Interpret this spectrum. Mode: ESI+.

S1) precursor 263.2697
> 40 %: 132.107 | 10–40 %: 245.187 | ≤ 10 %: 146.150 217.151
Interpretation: Tentative composition C14H35N2O2+. A better scan would help confirm this. Much of the strong signal is not assigned to this ion. RT 14.9 min.

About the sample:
Instrument: LTQ Velos ETD
Study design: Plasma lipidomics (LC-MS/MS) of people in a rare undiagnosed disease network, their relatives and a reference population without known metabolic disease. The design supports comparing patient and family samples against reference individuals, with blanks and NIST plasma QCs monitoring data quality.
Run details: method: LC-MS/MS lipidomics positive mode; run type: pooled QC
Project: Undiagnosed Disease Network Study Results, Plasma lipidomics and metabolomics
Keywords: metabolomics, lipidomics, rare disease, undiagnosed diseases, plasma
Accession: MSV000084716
